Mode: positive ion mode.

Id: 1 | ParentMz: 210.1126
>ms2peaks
210.112 1.00 = precursor
164.107 0.42 = C10H14NO+ (loss of CH2O2)
192.065 0.20
164.070 0.18 = C9H10NO2+ (loss of C2H6O)
192.101 0.15 = C11H14NO2+ (loss of H2O)
152.071 0.14 = C8H10NO2+ (loss of C3H6O)
182.080 0.08 = C9H12NO3+ (loss of C2H4)
150.091 0.05 = C9H12NO+ (loss of C2H4O2)
174.091 0.05 = C11H12NO+ (loss of 2 H2O)
136.076 0.04 = C8H10NO+ (loss of C3H6O2)
192.138 0.04
121.089 0.04
168.068 0.04
58.065 0.03 = C3H8N+
166.086 0.03 = C9H12NO2+ (loss of C2H4O)
122.097 0.03 = C8H12N+ (loss of C3H4O3)
148.112 0.03 = C10H14N+ (loss of CH2O3)
151.039 0.02 = C8H7O3+ (loss of C3H9N)
87.044 0.02 = C4H7O2+
122.060 0.02 = C7H8NO+ (loss of C4H8O2)
150.054 0.02
148.076 0.02 = C9H10NO+ (loss of C2H6O2)
Result: Likely formula C11H15NO3 ([M+H]+, ion C11H16NO3+). Retention time: 2.3 min.

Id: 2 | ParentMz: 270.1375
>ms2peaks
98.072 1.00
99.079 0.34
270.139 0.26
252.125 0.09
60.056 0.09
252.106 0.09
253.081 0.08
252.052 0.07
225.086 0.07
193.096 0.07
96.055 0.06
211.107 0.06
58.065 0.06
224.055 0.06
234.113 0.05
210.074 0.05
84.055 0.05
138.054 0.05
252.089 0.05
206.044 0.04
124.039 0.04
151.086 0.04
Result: Fragments with one fitting formula: 96.055 C4H6N3+, 84.055 C3H6N3+, 58.065 C3H8N+. Ranked ion formulas (unconfirmed): C13H21ClN3O+ (48% of fragment height). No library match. Retention time: 1.1 min.

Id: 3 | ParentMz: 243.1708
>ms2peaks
154.123 1.00 = C9H16NO+ (loss of C3H7NO2)
130.086 0.32 = C6H12NO2+
112.076 0.24 = C6H10NO+
102.092 0.20 = C5H12NO+
243.172 0.15 = precursor
179.070 0.11
225.073 0.09
207.064 0.07
137.060 0.07
151.075 0.06 = C9H11O2+ (loss of C3H12N2O)
123.117 0.06 = C9H15+
197.078 0.06
95.049 0.06 = C6H7O+
109.065 0.05 = C7H9O+
72.044 0.05 = C3H6NO+
165.055 0.05
183.065 0.04
81.070 0.04 = C6H9+
125.060 0.04
97.065 0.04
161.059 0.03
123.081 0.03
Result: Best ion formula, uncertain: C12H23N2O3+. Retention time: 2.6 min.

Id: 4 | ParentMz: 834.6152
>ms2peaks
89.060 1.00 = C4H9O2+
133.086 0.61 = C6H13O3+
71.086 0.32 = C5H11+
177.112 0.20 = C8H17O4+
85.101 0.20 = C6H13+
87.044 0.16 = C4H7O2+
834.614 0.10 = precursor
117.091 0.09 = C6H13O2+
73.065 0.07 = C4H9O+
99.117 0.05 = C7H15+
221.138 0.05 = C10H21O5+
817.590 0.05 = C41H85O15+ (loss of NH3)
131.070 0.05 = C6H11O3+
130.159 0.04
315.290 0.04
113.133 0.03
175.097 0.03
69.070 0.03
183.211 0.03
74.096 0.03
271.265 0.02
127.148 0.02
Result: [M+NH4]+ of C41H84O15; a weak lead is CCCCCCCCCCCCCOCCOCCOCCOCCOCCOCCOCCOCCOCCOCCOCCOCCOCCOCCO or something close to it. Likely class: Organooxygen compounds. Retention time: 9.3 min.
Candidates for C41H84O15 [M+NH4]+, with the chance of each: CCCCCCCCCCCCCOCCOCCOCCOCCOCCOCCOCCOCCOCCOCCOCCOCCOCCOCCO: 0.37; CC(C)CCCCCCCCCCOCCOCCOCCOCCOCCOCCOCCOCCOCCOCCOCCOCCOCCOCCO: 0.05; other: 0.58

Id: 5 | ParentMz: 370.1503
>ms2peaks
89.060 1.00 = C4H9O2+
73.028 0.85 = C3H5O2+
133.086 0.68 = C6H13O3+
327.201 0.45
337.127 0.23
177.112 0.20 = C8H17O4+
319.117 0.16
355.195 0.15
291.122 0.14 = C16H19O5+ (loss of CH5NO3)
337.091 0.11
355.138 0.10
273.111 0.10 = C16H17O4+ (loss of CH7NO4)
309.133 0.07 = C16H21O6+ (loss of CH3NO2)
355.100 0.07
309.096 0.06 = C15H17O7+ (loss of C2H7NO)
205.107 0.06 = C9H17O5+
245.117 0.06 = C15H17O3+
291.086 0.06 = C15H15O6+ (loss of C2H9NO2)
301.107 0.05
231.102 0.05 = C14H15O3+
319.154 0.05
337.164 0.05
Result: Best ion formula, uncertain: C17H24NO8+. Retention time: 3.4 min.

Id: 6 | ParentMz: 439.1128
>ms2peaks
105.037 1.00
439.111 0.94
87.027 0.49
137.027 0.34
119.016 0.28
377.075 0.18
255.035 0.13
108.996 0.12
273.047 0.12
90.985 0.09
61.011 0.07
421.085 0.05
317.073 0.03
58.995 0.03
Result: Ranked ion formulas (unconfirmed): C13H27O14S+ (91% of fragment height); C14H23N4O10S+ (94% of fragment height). If right, neutral C13H26O14S, [M+H]+. If C13H27O14S+: assigned ions: 377.075 C11H21O12S+, 273.047 C7H13O11+, 255.035 C7H11O10+, 137.027 C4H9O3S+, 119.016 C4H7O2S+, 108.996 C2H5O3S+, 105.037 C4H9OS+, 90.985 C2H3O2S+, 87.027 C4H7S+, 61.011 C2H5S+. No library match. Retention time: 2.1 min.

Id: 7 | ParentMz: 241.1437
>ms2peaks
141.054 1.00 = C7H9O3+
185.081 0.76 = C9H13O4+ (loss of C4H8)
223.169 0.38
57.070 0.21 = C4H9+
81.034 0.19 = C5H5O+
177.164 0.17
205.159 0.17
113.060 0.14 = C6H9O2+
95.086 0.14 = C7H11+
53.039 0.14 = C4H5+
163.148 0.13 = C12H19+ (loss of CH2O4)
121.101 0.12 = C9H13+
107.086 0.11 = C8H11+
147.117 0.11 = C11H15+ (loss of C2H6O4)
241.145 0.10 = precursor
109.101 0.09 = C8H13+
223.096 0.09
111.081 0.09 = C7H11O+
123.081 0.08 = C8H11O+
165.127 0.08 = C11H17O+ (loss of C2H4O3)
85.065 0.07 = C5H9O+
123.044 0.07 = C7H7O2+
Result: Best ion formula, uncertain: C13H21O4+. Retention time: 6.1 min.

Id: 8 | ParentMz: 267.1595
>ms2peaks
200.156 1.00
123.080 0.84 = C8H11O+
249.131 0.78
267.160 0.74 = precursor
249.150 0.54 = C15H21O3+ (loss of H2O)
169.086 0.52 = C9H13O3+ (loss of C6H10O)
109.065 0.50 = C7H9O+
221.153 0.49 = C14H21O2+ (loss of CH2O2)
121.101 0.48 = C9H13+
109.101 0.47 = C8H13+
231.138 0.46 = C15H19O2+ (loss of 2 H2O)
98.984 0.45
113.060 0.38 = C6H9O2+
119.086 0.37 = C9H11+
95.086 0.36 = C7H11+
189.127 0.35 = C13H17O+ (loss of C2H6O3)
107.086 0.33 = C8H11+
203.143 0.31 = C14H19O+ (loss of CH2O2 + H2O)
163.112 0.31 = C11H15O+
249.111 0.30
185.132 0.30 = C14H17+ (loss of CH6O4)
137.096 0.29 = C9H13O+
Result: Ion formula C15H23O4+; adduct and structure open. Retention time: 5.6 min.
Candidates, with the chance of each: Dihydroartemisinin, CC1CCC2C(C)C(O)OC3OC4(C)CCC1C32OO4 as [M+H-H2O]+: 0.30; Xanthoxic acid, CC(C=CC12OC1(C)CC(O)CC2(C)C)=CC(=O)O as [M+H]+: 0.04; Deoxyartemisinin, CC1CCC2C(C)C(=O)OC3OC4(C)CCC1C32O4 as [M+H]+: 0.03; other: 0.63

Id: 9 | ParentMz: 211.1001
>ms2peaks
211.099 1.00 = precursor
105.037 0.85 = C4H9OS+
89.060 0.19 = C4H9O2+
113.964 0.10
146.962 0.08
87.027 0.07 = C4H7S+
149.062 0.07 = C6H13O2S+ (loss of C2H6O2)
128.951 0.06
169.942 0.05
165.090 0.05
151.111 0.04
131.974 0.04
61.010 0.04 = C2H5S+
123.080 0.04 = C8H11O+ (loss of H8O3S)
95.085 0.04 = C7H11+
193.097 0.04
193.122 0.03
81.070 0.03
83.049 0.02
107.085 0.02
151.075 0.02
149.940 0.02
Result: Likely formula C8H18O4S ([M+H]+, ion C8H19O4S+). Retention time: 1.0 min.
Candidates for C8H18O4S [M+H]+, with the chance of each: 2-[2-[2-(2-hydroxyethylsulfanyl)ethoxy]ethoxy]ethanol, OCCOCCOCCSCCO: 0.39; [O-]CC[S+](CCO)CCOCCO (in silico): 0.06; other: 0.55

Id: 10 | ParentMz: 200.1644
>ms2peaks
128.951 1.00
95.086 0.89 = C7H11+
81.070 0.88 = C6H9+
146.961 0.72
85.065 0.55 = C5H9O+
147.117 0.54 = C11H15+ (loss of 2 H2O + NH3)
165.127 0.45 = C11H17O+ (loss of H2O + NH3)
158.961 0.40
135.945 0.32
67.054 0.31 = C5H7+
183.138 0.27 = C11H19O2+ (loss of NH3)
71.049 0.24 = C4H7O+
153.956 0.24
176.972 0.23
55.935 0.21
200.164 0.20 = precursor
69.070 0.18 = C5H9+
123.117 0.18 = C9H15+ (loss of C2H7NO2)
88.969 0.15
169.977 0.12
121.101 0.12 = C9H13+ (loss of C2H9NO2)
105.070 0.11 = C8H9+ (loss of C3H13NO2)
Result: Ion formula C11H22NO2+; adduct and structure open. Retention time: 4.8 min.

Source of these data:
Study organism: Cyanobacteria
Instrument: Q Exactive
Study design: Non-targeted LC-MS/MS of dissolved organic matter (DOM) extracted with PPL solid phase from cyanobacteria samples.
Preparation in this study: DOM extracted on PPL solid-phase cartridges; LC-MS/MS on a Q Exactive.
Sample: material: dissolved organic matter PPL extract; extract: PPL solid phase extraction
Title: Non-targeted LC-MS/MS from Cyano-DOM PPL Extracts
